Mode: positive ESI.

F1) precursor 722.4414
58.0653 = 10.2 "C3H8N+"
72.0807 = 80.4 "C4H10N+"
86.0598 = 20.1 "C4H8NO+"
184.0730 = 18.8
199.1437 = 45.9 "C10H19N2O2+"
227.1385 = 63.5 "C11H19N2O3+"
241.1178 = 27.1 "C11H17N2O4+"
255.1333 = 19.6 "C12H19N2O4+"
312.1910 = 32.3 "C15H26N3O4+"
326.2065 = 100.0 "C16H28N3O4+"
327.2096 = 9.4
354.2013 = 19.8 "C17H28N3O5+"
368.2170 = 14.3 "C18H30N3O5+"
411.2591 = 64.0
453.2697 = 55.8 "C22H37N4O6+"
454.2724 = 8.5
552.3386 = 15.7 "C27H46N5O7+"
637.3897 = 18.0 "C31H53N6O8+"
Annotation: Ion formula probably C35H60N7O9+. Estimated probability 0.51. Observed at 394 s.

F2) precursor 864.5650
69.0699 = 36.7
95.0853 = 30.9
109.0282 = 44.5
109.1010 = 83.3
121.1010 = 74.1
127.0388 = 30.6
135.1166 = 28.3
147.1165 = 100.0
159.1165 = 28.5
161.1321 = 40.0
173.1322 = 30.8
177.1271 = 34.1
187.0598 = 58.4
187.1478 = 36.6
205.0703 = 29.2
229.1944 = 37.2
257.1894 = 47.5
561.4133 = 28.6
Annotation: By mass alone: 173.1322 C13H17+, 161.1321 C12H17+, 159.1165 C12H15+, 147.1165 C11H15+, 135.1166 C10H15+, 127.0388 C6H7O3+, 109.1010 C8H13+, 109.0282 C6H5O2+, 95.0853 C7H11+, 69.0699 C5H9+. No formula scored well. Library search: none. Observed at 406 s.

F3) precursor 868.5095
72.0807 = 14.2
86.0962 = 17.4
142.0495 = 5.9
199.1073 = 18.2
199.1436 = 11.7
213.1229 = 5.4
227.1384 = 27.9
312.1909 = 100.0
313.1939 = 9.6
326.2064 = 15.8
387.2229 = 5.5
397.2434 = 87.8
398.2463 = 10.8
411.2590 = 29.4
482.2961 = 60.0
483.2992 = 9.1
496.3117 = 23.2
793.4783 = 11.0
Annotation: Neutral losses: C2H5NO2 to 793.4783. By mass alone: 142.0495 C6H8NO3+, 86.0962 C5H12N+, 72.0807 C4H10N+. Possible markers: 86.0962 (leucine or isoleucine immonium). No formula scored well. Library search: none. Observed at 412 s.

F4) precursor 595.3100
69.0335 = 39.6 "C4H5O+"
81.0334 = 38.0 "C5H5O+"
85.0283 = 100.0 "C4H5O2+"
99.0439 = 23.5 "C5H7O2+"
107.0854 = 40.2 "C8H11+"
109.0283 = 25.1 "C6H5O2+"
109.1010 = 35.2 "C8H13+"
121.1010 = 73.5
127.0387 = 36.4 "C6H7O3+"
135.0802 = 24.3 "C9H11O+"
145.0494 = 26.8 "C6H9O4+"
147.1166 = 63.7 "C11H15+"
149.1322 = 44.4 "C11H17+"
159.1165 = 38.6 "C12H15+"
161.1322 = 27.7 "C12H17+"
177.1271 = 59.1 "C12H17O+"
187.0599 = 44.5 "C8H11O5+"
257.1895 = 27.1 "C18H25O+"
Annotation: Ion formula probably C31H47O11+. Estimated probability 0.79. Observed at 405 s.

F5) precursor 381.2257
69.0699 = 47.4 "C5H9+"
81.0698 = 33.5 "C6H9+"
95.0854 = 51.7 "C7H11+"
107.0854 = 51.5 "C8H11+"
109.1011 = 39.7 "C8H13+"
119.0854 = 37.0 "C9H11+"
121.1010 = 100.0
133.1010 = 32.6 "C10H13+"
135.0802 = 36.6 "C9H11O+"
135.1167 = 35.8 "C10H15+"
137.0959 = 35.1 "C9H13O+"
149.1322 = 49.8 "C11H17+"
159.1166 = 47.3 "C12H15+"
173.1322 = 33.1 "C13H17+"
177.1271 = 72.9 "C12H17O+"
201.1635 = 41.8 "C15H21+"
229.1583 = 55.9 "C16H21O+"
247.1689 = 50.7 "C16H23O2+"
Annotation: C21H33O6+; most likely C21H32O6 as [M+H]+. No structure assigned. Estimated probability 0.84. Observed at 407 s.

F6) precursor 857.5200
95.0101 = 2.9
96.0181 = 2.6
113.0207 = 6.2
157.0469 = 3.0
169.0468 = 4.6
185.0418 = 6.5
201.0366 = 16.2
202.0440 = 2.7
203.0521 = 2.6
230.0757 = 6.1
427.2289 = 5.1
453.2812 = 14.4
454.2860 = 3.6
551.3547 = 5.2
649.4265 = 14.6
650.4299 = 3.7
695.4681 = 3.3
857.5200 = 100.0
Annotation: Neutral losses: C6H10O5 to 695.4681. No formula scored well. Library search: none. Observed at 393 s.

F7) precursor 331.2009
187.1229 = 1.5
213.1020 = 2.5
231.1123 = 12.2 "C13H15N2O2+"
232.1160 = 1.2
243.1487 = 3.1
246.1357 = 100.0 "C14H18N2O2+•"
247.1391 = 9.7
258.1721 = 38.0 "C16H22N2O+•"
259.1755 = 3.9
316.1774 = 1.3
331.2002 = 3.7 "C19H27N2O3+ precursor"
Annotation: C19H27N2O3+; most likely C19H26N2O3 as [M+H]+. No structure assigned. Likely class: Indoles and derivatives. Estimated probability 0.80. Observed at 394 s.

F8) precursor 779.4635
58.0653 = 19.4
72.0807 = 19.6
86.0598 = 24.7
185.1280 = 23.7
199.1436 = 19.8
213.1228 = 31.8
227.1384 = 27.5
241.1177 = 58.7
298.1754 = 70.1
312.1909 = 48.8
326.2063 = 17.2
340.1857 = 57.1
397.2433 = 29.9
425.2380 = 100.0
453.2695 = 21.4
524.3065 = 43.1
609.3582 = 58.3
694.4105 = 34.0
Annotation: By mass alone: 86.0598 C4H8NO+, 72.0807 C4H10N+, 58.0653 C3H8N+. No formula scored well. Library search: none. Observed at 395 s.

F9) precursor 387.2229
72.0807 = 100.0 "C4H10N+"
73.0841 = 2.7
86.0598 = 20.8 "C4H8NO+"
170.1172 = 6.7 "C9H16NO2+"
173.1321 = 4.2 "C13H17+"
175.1074 = 4.8 "C7H15N2O3+"
185.1281 = 95.4 "C9H17N2O2+"
186.1316 = 5.8
196.1330 = 4.2 "C11H18NO2+"
199.1446 = 4.4 "C10H19N2O2+"
213.1230 = 73.4 "C10H17N2O3+"
214.1070 = 16.2 "C10H16NO4+"
214.1265 = 4.2
312.1910 = 51.0 "C15H26N3O4+"
313.1942 = 5.6
368.2573 = 8.1
369.2609 = 3.0
387.2242 = 19.5 "C17H31N4O6+ precursor"
Annotation: C17H31N4O6+; most likely C17H30N4O6 as [M+H]+. No structure assigned. A better scan would help confirm this. Estimated probability 0.90. Observed at 401 s.
Candidates for C17H30N4O6 [M+H]+, with the chance of each: CC(C)C(NC(=O)C1CC(O)CN1)C(=O)NC(C(=O)NCC(=O)O)C(C)C (in silico) 0.16; other 0.84

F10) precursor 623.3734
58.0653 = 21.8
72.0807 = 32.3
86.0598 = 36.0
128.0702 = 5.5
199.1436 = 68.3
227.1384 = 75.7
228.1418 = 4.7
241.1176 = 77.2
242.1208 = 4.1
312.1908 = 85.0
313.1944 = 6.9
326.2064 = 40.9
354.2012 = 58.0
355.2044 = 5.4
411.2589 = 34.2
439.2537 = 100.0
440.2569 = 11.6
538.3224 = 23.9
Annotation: The ion at 312.1908 would be the monomer if this is a proton-bound dimer. By mass alone: 128.0702 C6H10NO2+, 86.0598 C4H8NO+, 72.0807 C4H10N+, 58.0653 C3H8N+. No formula scored well. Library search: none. Observed at 410 s.

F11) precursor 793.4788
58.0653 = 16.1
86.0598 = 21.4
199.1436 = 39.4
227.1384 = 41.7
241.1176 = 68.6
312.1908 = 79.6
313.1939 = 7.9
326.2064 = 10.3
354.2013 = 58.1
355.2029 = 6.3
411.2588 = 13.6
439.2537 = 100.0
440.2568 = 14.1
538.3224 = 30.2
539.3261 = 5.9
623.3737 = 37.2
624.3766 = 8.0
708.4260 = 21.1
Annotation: By mass alone: 86.0598 C4H8NO+, 58.0653 C3H8N+. No formula scored well. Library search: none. Observed at 388 s.

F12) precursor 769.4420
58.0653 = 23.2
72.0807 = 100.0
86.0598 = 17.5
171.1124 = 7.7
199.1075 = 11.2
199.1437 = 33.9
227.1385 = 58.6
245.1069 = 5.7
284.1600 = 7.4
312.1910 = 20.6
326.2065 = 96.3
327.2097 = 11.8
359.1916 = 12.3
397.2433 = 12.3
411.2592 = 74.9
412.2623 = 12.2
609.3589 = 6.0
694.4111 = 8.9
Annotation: By mass alone: 171.1124 C8H15N2O2+, 86.0598 C4H8NO+, 72.0807 C4H10N+, 58.0653 C3H8N+. No formula scored well. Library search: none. Observed at 409 s.

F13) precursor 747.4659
69.0335 = 82.6 "C4H5O+"
69.0698 = 100.0 "C5H9+"
71.0854 = 41.6 "C5H11+"
81.0334 = 60.8 "C5H5O+"
85.0283 = 38.7 "C4H5O2+"
85.1010 = 40.1 "C6H13+"
97.1010 = 47.5 "C7H13+"
107.0853 = 42.2 "C8H11+"
109.1010 = 50.9 "C8H13+"
111.1166 = 41.8 "C8H15+"
121.1010 = 65.9
133.1010 = 38.7 "C10H13+"
147.1166 = 42.1 "C11H15+"
157.0493 = 44.8 "C7H9O4+"
159.1165 = 83.9 "C12H15+"
161.1321 = 51.3 "C12H17+"
173.1321 = 49.8 "C13H17+"
177.1270 = 44.0 "C12H17O+"
Annotation: Ion formula probably C42H67O11+. This ion alone may not settle the call. Estimated probability 0.81. Observed at 405 s.

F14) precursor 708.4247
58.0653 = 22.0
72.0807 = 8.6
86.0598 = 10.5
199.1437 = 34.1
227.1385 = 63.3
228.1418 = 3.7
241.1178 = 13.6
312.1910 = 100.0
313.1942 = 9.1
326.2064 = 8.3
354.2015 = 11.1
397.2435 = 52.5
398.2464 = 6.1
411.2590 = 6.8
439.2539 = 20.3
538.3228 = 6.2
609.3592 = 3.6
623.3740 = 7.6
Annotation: By mass alone: 86.0598 C4H8NO+, 72.0807 C4H10N+, 58.0653 C3H8N+. No formula scored well. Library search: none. Observed at 388 s.

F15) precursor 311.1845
69.0335 = 28.2 "C4H5O+"
69.0698 = 28.3 "C5H9+"
93.0697 = 15.0 "C7H9+"
99.0439 = 7.8 "C5H7O2+"
105.0697 = 7.5 "C8H9+"
107.0853 = 48.8 "C8H11+"
109.0646 = 15.1 "C7H9O+"
113.0595 = 11.6 "C6H9O2+"
119.0853 = 11.6 "C9H11+"
121.1010 = 100.0
131.0853 = 7.0 "C10H11+"
135.0802 = 25.7 "C9H11O+"
135.1166 = 23.4 "C10H15+"
149.0959 = 30.9 "C10H13O+"
149.1322 = 79.1 "C11H17+"
159.1165 = 47.9 "C12H15+"
177.1271 = 94.5 "C12H17O+"
178.1305 = 7.8
Annotation: C17H27O5+; most likely C17H26O5 as [M+H]+. No structure assigned. Estimated probability 0.83. Observed at 404 s.

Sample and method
Species: Alternaria
Acquired on: Q Exactive
Time: 3 weeks
Method: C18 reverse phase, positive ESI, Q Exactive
Extract: ethyl acetate
Material: fungal culture extract
Title: Chemical and Genetic Fungal Diversity
